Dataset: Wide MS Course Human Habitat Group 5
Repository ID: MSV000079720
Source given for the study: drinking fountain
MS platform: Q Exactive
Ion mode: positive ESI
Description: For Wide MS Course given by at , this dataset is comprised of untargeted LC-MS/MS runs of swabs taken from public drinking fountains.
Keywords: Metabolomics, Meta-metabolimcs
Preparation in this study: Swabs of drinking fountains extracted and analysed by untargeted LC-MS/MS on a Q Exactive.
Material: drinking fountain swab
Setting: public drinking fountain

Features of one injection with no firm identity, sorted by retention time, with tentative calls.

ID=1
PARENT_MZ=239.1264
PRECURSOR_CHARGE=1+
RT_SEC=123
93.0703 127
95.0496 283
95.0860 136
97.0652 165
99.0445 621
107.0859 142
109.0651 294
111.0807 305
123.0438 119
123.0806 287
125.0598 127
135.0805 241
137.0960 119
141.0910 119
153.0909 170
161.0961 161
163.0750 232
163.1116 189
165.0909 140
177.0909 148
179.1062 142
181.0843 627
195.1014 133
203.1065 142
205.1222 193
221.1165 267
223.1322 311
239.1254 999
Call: Neutral losses: H2O to 221.1165, 2 H2O to 203.1065, C2H4O2 to 179.1062. Fragments with one fitting formula: 125.0598 C7H9O2+, 111.0807 C7H11O+, 109.0651 C7H9O+, 107.0859 C8H11+, 99.0445 C5H7O2+, 97.0652 C6H9O+, 95.0860 C7H11+, 95.0496 C6H7O+. No formula scored well. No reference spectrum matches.

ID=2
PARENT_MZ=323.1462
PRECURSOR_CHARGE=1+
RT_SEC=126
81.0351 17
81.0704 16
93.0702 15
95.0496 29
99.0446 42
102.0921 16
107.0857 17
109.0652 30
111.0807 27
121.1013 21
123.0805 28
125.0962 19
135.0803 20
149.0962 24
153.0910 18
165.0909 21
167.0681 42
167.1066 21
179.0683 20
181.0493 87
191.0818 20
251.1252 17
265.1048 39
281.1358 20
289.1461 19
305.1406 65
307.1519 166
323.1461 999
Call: Neutral losses: C2H2O to 281.1358. Ion formula probably C15H24NaO6+. This scan alone may not settle the call. (p = 0.90)

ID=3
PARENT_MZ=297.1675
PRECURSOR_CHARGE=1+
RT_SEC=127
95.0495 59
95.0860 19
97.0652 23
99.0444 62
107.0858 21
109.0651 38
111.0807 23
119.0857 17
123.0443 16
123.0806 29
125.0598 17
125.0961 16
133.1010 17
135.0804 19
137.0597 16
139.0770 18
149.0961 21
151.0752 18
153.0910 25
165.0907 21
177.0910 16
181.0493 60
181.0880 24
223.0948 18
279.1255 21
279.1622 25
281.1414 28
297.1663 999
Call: Ion formula probably C14H26NaO5+. (p = 0.68)

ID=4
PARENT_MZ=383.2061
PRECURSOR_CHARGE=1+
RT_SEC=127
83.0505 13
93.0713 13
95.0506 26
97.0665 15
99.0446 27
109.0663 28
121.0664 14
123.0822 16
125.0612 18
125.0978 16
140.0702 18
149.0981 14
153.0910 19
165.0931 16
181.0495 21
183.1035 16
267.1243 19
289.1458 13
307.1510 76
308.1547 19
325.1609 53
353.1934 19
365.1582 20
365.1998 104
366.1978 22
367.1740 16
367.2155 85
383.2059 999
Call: Fragments with one fitting formula: 99.0446 C5H7O2+. No formula scored well. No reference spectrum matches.

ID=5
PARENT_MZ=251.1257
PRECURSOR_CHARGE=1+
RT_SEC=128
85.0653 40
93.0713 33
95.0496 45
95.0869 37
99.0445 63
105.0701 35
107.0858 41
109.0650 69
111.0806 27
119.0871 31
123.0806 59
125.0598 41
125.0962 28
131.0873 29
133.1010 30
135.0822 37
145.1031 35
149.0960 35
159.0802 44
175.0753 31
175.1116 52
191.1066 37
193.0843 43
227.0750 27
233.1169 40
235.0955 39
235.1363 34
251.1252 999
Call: Ion formula probably C12H20NaO4+. This ion alone may not settle the call. (p = 0.66)

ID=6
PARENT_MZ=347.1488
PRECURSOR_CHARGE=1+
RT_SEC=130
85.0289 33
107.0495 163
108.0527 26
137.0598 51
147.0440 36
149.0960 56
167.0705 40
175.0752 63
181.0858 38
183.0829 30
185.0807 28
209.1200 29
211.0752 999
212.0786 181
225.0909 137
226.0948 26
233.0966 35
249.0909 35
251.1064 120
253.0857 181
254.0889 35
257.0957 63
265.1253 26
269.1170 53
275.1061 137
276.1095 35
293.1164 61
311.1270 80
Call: Peaks explained: 253.0857 C16H13O3+, 211.0752 C14H11O2+, 107.0495 C7H7O+. [M+H]+ of C19H22O6; a weak lead is Oc1ccc2cc1-c1cc(ccc1O)CC(O)C(O)CC(O)C(O)C2 or something close to it. (p = 0.51).
Ranked candidates for C19H22O6 [M+H]+: Oc1ccc2cc1-c1cc(ccc1O)CC(O)C(O)CC(O)C(O)C2 (35%); Oc1ccc2cc1-c1cc(ccc1O)CC(O)C(O)C(O)CC(O)C2 (10%); none of these (55%)

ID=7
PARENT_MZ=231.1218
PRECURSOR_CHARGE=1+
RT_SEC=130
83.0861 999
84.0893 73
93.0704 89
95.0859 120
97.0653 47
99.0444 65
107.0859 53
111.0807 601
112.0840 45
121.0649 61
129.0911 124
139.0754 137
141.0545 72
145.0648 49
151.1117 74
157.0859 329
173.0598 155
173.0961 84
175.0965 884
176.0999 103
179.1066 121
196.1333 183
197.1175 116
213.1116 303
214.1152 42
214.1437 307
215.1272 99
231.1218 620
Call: Neutral losses: H2O to 213.1116. Composition C11H19O5+; not identified further. This scan alone may not settle the call. (p = 0.93)

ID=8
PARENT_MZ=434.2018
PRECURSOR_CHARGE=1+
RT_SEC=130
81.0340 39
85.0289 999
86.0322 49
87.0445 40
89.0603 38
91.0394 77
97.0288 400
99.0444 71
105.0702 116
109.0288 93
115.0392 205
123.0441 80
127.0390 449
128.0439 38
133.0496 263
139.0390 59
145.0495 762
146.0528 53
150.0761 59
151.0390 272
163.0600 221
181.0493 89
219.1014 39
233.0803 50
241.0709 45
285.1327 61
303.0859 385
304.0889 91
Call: Main product ions: 145.0495 C6H9O4+, 127.0390 C6H7O3+, 97.0288 C5H5O2+, 85.0289 C4H5O2+. [M+NH4]+ of C19H28O10; a weak lead is OCC1OC(OC2C(O)COC(OCCc3ccccc3)C2O)C(O)C(O)C1O or something close to it. Class: Organooxygen compounds. (p = 0.52)
